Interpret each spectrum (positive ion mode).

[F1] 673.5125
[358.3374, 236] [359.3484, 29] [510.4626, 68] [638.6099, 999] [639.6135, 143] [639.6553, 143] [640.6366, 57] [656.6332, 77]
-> Likely inorganic or metal-containing ion. (p = 0.80). Retention 556 s.

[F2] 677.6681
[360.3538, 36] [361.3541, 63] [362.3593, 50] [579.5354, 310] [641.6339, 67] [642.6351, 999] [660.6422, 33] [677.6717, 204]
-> Likely inorganic or metal-containing ion. (p = 0.80). Retention 566 s.

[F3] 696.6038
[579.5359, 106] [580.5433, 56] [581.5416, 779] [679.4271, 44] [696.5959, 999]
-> Likely inorganic or metal-containing ion. (p = 0.80). Retention 567 s.

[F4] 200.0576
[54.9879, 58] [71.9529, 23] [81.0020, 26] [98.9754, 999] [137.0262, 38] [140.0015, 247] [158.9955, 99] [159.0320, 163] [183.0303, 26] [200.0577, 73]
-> Likely calcium adduct ion: CaC5H15NO3Na+. (p = 0.61). Retention 583 s.

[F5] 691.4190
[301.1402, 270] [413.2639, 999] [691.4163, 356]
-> The ion is C40H60NaO8+. Retention 587 s.

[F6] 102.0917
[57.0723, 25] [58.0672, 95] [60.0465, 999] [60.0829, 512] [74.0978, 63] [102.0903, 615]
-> Tentative composition C5H12NO+. Retention 599 s.

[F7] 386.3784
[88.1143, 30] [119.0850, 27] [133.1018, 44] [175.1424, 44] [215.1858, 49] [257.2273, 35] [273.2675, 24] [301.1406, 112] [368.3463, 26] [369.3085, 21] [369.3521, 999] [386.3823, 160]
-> Mass differences fit NH3 to 369.3521. Tentative formulas, best first: C27H48N+ 0.65. The first would be C27H47N as [M+H]+. Under C27H48N+: fragment formulas: 369.3521 C27H45+, 133.1018 C10H13+. Retention 671 s.

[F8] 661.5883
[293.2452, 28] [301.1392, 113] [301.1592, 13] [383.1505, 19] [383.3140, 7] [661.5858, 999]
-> The ion is C44H78NaO2+. This ion alone may not settle the call. Retention 672 s.

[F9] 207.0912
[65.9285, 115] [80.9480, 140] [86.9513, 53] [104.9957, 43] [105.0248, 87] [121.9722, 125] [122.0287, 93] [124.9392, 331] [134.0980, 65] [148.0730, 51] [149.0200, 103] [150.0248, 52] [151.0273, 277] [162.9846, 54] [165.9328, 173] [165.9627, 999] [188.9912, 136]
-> Likely calcium adduct ion: CaC8H18NONa+. (p = 0.67). Retention 673 s.

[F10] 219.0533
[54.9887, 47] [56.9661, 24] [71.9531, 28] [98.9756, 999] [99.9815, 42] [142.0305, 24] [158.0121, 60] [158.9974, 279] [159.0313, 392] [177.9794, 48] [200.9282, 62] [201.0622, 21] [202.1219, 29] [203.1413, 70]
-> Likely metal adduct ion. (p = 0.60). Retention 738 s.

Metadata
This injection: method: positive mode QTOF; material: lipid standards; run type: standard
Project: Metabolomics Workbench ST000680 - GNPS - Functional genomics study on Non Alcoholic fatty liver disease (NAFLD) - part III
